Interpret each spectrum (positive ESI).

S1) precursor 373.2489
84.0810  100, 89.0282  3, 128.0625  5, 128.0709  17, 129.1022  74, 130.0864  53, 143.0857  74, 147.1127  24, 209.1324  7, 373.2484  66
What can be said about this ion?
C22H33N2O3+; most likely C22H32N2O3 as [M+H]+. No structure assigned. Class: Carboxylic acids and derivatives. Eluted at 3.8 min.
Peaks:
- 84.0810 = C5H10N+
- 128.0709 = C6H10NO2+
- 129.1022 = C6H13N2O+
- 130.0864 = C6H12NO2+
- 143.0857 = C11H11+
- 147.1127 = C6H15N2O2+
- 209.1324 = C16H17+
- 373.2484 = C22H33N2O3+ (precursor)

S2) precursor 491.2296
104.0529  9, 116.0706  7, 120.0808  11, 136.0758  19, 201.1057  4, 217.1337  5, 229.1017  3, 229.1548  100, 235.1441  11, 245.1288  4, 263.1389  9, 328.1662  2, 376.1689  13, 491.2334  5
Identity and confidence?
Small ions: 120.0808 C8H10N+, 116.0706 C5H10NO2+. Candidate ion formulas, none certain: C27H31N4O5+, score 0.14. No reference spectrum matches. Eluted at 2.6 min.

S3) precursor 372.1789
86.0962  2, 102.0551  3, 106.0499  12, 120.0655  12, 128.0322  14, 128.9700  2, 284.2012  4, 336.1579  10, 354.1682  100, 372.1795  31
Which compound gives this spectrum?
C19H27NNaO5+; most likely C19H27NO5 as [M+Na]+. No structure assigned. Eluted at 3.4 min.
Peaks:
- 106.0499 = C3H8NO3+
- 120.0655 = C4H10NO3+
- 128.0322 = C3H7NNaO3+
- 354.1682 = C19H25NNaO4+ (loss of H2O)
- 372.1795 = C19H27NNaO5+ (precursor)

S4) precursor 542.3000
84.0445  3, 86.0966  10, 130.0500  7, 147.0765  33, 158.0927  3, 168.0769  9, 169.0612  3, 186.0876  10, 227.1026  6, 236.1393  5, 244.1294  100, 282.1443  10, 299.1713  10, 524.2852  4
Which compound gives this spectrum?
Small ions: 147.0765 C5H11N2O3+, 130.0500 C5H8NO3+, 86.0966 C5H12N+. No confident formula. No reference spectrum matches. Eluted at 1.6 min.

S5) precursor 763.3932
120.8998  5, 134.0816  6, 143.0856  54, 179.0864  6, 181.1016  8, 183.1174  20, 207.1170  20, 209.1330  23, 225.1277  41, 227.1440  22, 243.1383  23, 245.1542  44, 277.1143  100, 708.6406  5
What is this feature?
Small ions: 143.0856 C11H11+, 134.0816 C5H12NO3+. No confident formula. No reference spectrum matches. Eluted at 4.2 min.

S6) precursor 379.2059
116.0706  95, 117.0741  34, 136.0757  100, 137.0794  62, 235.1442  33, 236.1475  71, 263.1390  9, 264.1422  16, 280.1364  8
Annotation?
Tentatively Tyr-Val-Pro, CC(C)C(NC(=O)C(N)Cc1ccc(O)cc1)C(=O)N1CCCC1C(=O)O or a related isomer (C19H27N3O5, [M+H]+). Class: Carboxylic acids and derivatives. What was isolated is the M+1 isotope of that ion. Eluted at 1.5 min.

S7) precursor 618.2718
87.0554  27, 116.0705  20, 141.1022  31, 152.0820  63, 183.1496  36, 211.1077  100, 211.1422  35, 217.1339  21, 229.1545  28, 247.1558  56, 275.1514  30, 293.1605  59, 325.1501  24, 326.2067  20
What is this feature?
Small ions: 116.0705 C5H10NO2+, 87.0554 C3H7N2O+. No confident formula. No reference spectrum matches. Eluted at 2.6 min.

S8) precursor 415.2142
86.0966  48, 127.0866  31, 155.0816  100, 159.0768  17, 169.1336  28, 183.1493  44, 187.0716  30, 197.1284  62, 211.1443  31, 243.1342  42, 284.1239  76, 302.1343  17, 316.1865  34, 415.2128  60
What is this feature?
Small ions: 159.0768 C6H11N2O3+, 86.0966 C5H12N+. No confident formula. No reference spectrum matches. Eluted at 1.4 min.

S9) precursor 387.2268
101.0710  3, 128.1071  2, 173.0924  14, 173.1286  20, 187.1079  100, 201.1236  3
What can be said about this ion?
Best ion formula, uncertain: C22H31N2O4+. Eluted at 0.5 min.
Peaks:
- 173.0924 = C7H13N2O3+
- 173.1286 = C8H17N2O2+
- 187.1079 = C8H15N2O3+

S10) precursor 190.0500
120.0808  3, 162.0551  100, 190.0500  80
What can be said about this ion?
Tentatively Kynurenic acid, O=C(O)c1cc(=O)c2ccccc2[nH]1 (C10H7NO3, [M+H]+). Eluted at 1.5 min.
Peaks:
- 162.0551 = C9H8NO2+ (loss of CO)
- 190.0500 = C10H8NO3+ (precursor)
Ranked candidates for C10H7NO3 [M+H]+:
- 61% Kynurenic acid, O=C(O)c1cc(=O)c2ccccc2[nH]1
- 5% 8-hydroxy-2-quinolinecarboxylic acid, O=C(O)c1ccc2cccc(O)c2n1
- 34% not listed

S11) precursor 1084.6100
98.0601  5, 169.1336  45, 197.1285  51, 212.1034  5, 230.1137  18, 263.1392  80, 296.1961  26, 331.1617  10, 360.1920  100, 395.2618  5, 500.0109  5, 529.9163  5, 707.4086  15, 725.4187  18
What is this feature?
Tentatively CC(C)C(NC(=O)C(NC(=O)C1CCCN1C(=O)C(NC(=O)C(CCC(N)=O)NC(=O)C(N)C(C)O)C(C)O)C(C)C)C(=O)NC(C(=O)N1CCCC1C(=O)N1CCCC1C(=O)NC(Cc1ccccc1)C(=O)O)C(C)C or a related isomer (C52H81N11O14, [M+H]+). Class: Carboxylic acids and derivatives. Eluted at 3.0 min.
Peaks:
- 98.0601 = C5H8NO+
- 169.1336 = C9H17N2O+
- 197.1285 = C10H17N2O2+
- 212.1034 = C9H14N3O3+
- 230.1137 = C9H16N3O4+
- 263.1392 = C14H19N2O3+
- 296.1961 = C15H26N3O3+
Ranked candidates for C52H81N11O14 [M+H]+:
- 35% CC(C)C(NC(=O)C(NC(=O)C1CCCN1C(=O)C(NC(=O)C(CCC(N)=O)NC(=O)C(N)C(C)O)C(C)O)C(C)C)C(=O)NC(C(=O)N1CCCC1C(=O)N1CCCC1C(=O)NC(Cc1ccccc1)C(=O)O)C(C)C
- 65% not listed

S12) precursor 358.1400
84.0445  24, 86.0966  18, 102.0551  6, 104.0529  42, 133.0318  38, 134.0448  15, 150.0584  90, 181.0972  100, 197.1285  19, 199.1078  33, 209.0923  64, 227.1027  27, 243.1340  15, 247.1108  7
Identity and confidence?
Small ions: 102.0551 C4H8NO2+, 86.0966 C5H12N+, 84.0445 C4H6NO+. No confident formula. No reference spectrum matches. Eluted at 1.7 min.

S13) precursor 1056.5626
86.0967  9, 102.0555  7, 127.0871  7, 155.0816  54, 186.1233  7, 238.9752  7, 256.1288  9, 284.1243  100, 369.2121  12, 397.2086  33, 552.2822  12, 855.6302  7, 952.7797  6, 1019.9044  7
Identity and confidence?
Small ions: 127.0871 C6H11N2O+, 102.0555 C4H8NO2+, 86.0967 C5H12N+. No confident formula. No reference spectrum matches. Eluted at 2.9 min.

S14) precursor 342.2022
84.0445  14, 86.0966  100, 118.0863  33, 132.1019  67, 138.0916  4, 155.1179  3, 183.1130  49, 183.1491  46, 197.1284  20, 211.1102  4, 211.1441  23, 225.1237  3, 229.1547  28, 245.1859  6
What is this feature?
C16H28N3O5+; most likely C16H27N3O5 as [M+H]+. No structure assigned. Eluted at 2.4 min.
Peaks:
- 84.0445 = C4H6NO+
- 86.0966 = C5H12N+
- 118.0863 = C5H12NO2+
- 132.1019 = C6H14NO2+
- 183.1130 = C9H15N2O2+
- 183.1491 = C10H19N2O+
- 197.1284 = C10H17N2O2+
- 211.1441 = C11H19N2O2+
- 229.1547 = C11H21N2O3+
- 245.1859 = C12H25N2O3+ (loss of C4H3NO2)

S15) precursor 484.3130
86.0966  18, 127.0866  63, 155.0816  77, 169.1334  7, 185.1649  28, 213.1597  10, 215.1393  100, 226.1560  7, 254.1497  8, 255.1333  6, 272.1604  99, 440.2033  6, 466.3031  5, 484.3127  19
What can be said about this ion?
Tentatively CC(C)CC(NC(=O)C(N)C(C)C)C(=O)NCC(=O)N1CCCC1C(=O)NC(C(=O)O)C(C)C or a related isomer (C23H41N5O6, [M+H]+). Class: Polypeptides. Eluted at 2.2 min.
Peaks:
- 86.0966 = C5H12N+
- 127.0866 = C6H11N2O+
- 155.0816 = C7H11N2O2+
- 169.1334 = C9H17N2O+
- 185.1649 = C10H21N2O+
- 213.1597 = C11H21N2O2+
- 215.1393 = C10H19N2O3+
- 226.1560 = C11H20N3O2+
- 254.1497 = C12H20N3O3+
- 255.1333 = C12H19N2O4+
- 272.1604 = C12H22N3O4+
- 466.3031 = C23H40N5O5+ (loss of H2O)
- 484.3127 = C23H42N5O6+ (precursor)
Ranked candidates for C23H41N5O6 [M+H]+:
- 20% CC(C)CC(NC(=O)C(N)C(C)C)C(=O)NCC(=O)N1CCCC1C(=O)NC(C(=O)O)C(C)C
- 4% CCC(C)C(NC(=O)C(N)C(C)C)C(=O)NCC(=O)N1CCCC1C(=O)NC(C(=O)O)C(C)C (in silico)
- 3% CCC(C)C(N)C(=O)NC(C(=O)NCC(=O)N1CCCC1C(=O)NC(C(=O)O)C(C)C)C(C)C (in silico)
- 73% not listed

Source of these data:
Listed for the study as a whole: Pseudomonas, Bacillus
MS platform: Q Exactive
Time: 72 hours
Dataset: Pseud Bac timecourse
MassIVE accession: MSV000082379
